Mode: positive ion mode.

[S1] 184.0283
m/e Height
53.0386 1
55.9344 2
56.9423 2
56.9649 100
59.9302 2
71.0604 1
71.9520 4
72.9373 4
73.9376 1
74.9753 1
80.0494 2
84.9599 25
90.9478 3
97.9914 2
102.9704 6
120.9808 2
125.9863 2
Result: Likely inorganic or metal-containing ion. Collision energy 80.

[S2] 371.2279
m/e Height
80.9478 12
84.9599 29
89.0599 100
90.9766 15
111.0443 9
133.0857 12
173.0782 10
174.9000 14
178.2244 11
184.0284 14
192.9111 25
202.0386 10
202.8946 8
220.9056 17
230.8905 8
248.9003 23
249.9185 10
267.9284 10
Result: Ion formula probably C16H35O9+. Some main peaks are unassigned, so the spectrum may be mixed. Collision energy 40.

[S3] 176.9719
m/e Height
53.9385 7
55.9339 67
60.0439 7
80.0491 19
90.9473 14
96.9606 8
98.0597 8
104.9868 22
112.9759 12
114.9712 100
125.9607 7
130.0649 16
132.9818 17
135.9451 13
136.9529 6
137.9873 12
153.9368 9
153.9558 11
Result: Likely inorganic or metal-containing ion. Collision energy 30.

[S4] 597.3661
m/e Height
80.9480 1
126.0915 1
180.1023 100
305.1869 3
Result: Tentatively Stercobilinogen, CCC1C(=O)NC(Cc2[nH]c(Cc3[nH]c(CC4NC(=O)C(C)C4CC)c(C)c3CCC(=O)O)c(CCC(=O)O)c2C)C1C (C33H48N4O6, [M+H]+). This scan alone may not settle the call. Collision energy 30.
Structure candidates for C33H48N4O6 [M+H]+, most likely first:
  Stercobilinogen, CCC1C(=O)NC(Cc2[nH]c(Cc3[nH]c(CC4NC(=O)C(C)C4CC)c(C)c3CCC(=O)O)c(CCC(=O)O)c2C)C1C 70%
  other 30%
Fragment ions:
  180.1023 C10H14NO2+

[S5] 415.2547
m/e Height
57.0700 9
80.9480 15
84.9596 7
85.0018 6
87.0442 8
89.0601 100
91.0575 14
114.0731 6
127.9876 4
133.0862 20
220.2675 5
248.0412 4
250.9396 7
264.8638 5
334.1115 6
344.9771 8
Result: Likely Nonaethylene glycol, OCCOCCOCCOCCOCCOCCOCCOCCOCCO (C18H38O10, [M+H]+). Collision energy 40.
Fragment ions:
  57.0700 C4H9+
  87.0442 C4H7O2+
  89.0601 C4H9O2+ (piece *CCOCCO)
  133.0862 C6H13O3+ (piece *CCOCCOCCO)

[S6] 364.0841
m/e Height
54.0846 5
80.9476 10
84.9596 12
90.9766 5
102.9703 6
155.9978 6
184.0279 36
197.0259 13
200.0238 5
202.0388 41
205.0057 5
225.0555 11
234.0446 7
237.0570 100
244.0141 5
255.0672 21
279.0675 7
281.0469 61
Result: Likely metal adduct ion. Collision energy 40.

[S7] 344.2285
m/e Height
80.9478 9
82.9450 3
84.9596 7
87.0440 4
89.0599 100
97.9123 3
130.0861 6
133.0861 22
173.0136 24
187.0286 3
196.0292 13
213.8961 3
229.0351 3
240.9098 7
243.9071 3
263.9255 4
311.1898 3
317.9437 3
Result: Tentatively heptaethylene glycol, OCCOCCOCCOCCOCCOCCOCCO (C14H30O8, [M+NH4]+). Collision energy 40.
Structure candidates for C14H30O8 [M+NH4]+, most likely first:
  heptaethylene glycol, OCCOCCOCCOCCOCCOCCOCCO 69%
  other 31%
Fragment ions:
  89.0599 C4H9O2+
  133.0861 C6H13O3+

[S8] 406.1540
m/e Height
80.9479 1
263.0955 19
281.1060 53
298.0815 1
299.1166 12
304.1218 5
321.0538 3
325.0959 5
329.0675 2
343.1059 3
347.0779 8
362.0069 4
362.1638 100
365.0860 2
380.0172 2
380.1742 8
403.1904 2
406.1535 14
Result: Ranked ion formulas (unconfirmed): C17H28NO8S+ 0.09. Mass differences fit CO2 to 362.1638. Collision energy 20.

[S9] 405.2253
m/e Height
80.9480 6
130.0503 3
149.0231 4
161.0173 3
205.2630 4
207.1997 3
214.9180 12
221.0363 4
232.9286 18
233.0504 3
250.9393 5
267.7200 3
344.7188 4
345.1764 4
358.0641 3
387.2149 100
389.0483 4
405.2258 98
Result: Ion formula probably C21H34NaO6+. Collision energy 30.
Structure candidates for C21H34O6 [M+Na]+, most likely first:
  Stemphyloxin I, CCC(CO)C1C(C)(O)C(=O)C2CC(C)(O)CC(C)C2C1(C)C(=O)C=CO 14%
  other 86%
Fragment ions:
  387.2149 C21H32NaO5+ loss of H2O
  405.2258 precursor

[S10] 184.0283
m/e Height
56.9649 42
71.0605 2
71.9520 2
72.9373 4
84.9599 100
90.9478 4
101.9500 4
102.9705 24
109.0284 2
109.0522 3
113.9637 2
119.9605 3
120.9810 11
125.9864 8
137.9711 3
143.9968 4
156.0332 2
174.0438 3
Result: Likely inorganic or metal-containing ion. Collision energy 50.

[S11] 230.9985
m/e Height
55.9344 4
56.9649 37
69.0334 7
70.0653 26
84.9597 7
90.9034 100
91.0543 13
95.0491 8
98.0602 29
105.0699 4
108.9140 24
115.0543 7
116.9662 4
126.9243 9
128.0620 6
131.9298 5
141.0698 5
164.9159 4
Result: Probably not a sample metabolite as such: iron adduct ion, FeC7H12N2OCl+. Collision energy 80.

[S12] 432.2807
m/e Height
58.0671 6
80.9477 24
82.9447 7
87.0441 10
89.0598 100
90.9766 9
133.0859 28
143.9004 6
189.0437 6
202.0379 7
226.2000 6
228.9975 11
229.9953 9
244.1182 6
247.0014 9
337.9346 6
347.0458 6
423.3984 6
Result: Likely Nonaethylene glycol, OCCOCCOCCOCCOCCOCCOCCOCCOCCO (C18H38O10, [M+NH4]+). This scan alone may not settle the call. Collision energy 40.
Structure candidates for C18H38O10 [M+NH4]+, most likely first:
  Nonaethylene glycol, OCCOCCOCCOCCOCCOCCOCCOCCOCCO 81%
  other 19%
Fragment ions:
  87.0441 C4H7O2+
  89.0598 C4H9O2+ (piece *CCOCCO)
  133.0859 C6H13O3+ (piece *CCOCCOCCO)

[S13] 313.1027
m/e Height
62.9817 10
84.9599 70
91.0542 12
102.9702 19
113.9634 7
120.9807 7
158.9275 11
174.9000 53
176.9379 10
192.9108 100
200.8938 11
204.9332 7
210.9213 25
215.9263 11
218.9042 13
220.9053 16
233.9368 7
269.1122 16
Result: Mass differences fit CO2 to 269.1122. Low-mass fragments fit 91.0542 C7H7+. Collision energy 40.

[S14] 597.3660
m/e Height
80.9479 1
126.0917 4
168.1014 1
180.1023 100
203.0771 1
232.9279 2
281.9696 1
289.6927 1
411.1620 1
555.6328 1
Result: Tentatively Stercobilinogen, CCC1C(=O)NC(Cc2[nH]c(Cc3[nH]c(CC4NC(=O)C(C)C4CC)c(C)c3CCC(=O)O)c(CCC(=O)O)c2C)C1C (C33H48N4O6, [M+H]+). This scan alone may not settle the call. Collision energy 40.
Structure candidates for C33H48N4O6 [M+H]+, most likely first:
  Stercobilinogen, CCC1C(=O)NC(Cc2[nH]c(Cc3[nH]c(CC4NC(=O)C(C)C4CC)c(C)c3CCC(=O)O)c(CCC(=O)O)c2C)C1C 70%
  other 30%
Fragment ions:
  126.0917 C7H12NO+
  180.1023 C10H14NO2+

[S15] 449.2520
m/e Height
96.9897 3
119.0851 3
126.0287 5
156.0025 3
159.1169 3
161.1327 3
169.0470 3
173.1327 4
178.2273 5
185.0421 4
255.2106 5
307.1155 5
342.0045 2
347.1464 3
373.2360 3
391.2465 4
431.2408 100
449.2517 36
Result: Ion formula probably C23H38NaO7+. This scan alone may not settle the call. Collision energy 40.
Fragment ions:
  255.2106 C19H27+ loss of C4H11NaO7
  307.1155 C14H20NaO6+ loss of C9H18O
  391.2465 C21H36NaO5+ loss of C2H2O2
  431.2408 C23H36NaO6+ loss of H2O
  449.2517 precursor

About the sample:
Source given for the study: Homo sapiens
Study: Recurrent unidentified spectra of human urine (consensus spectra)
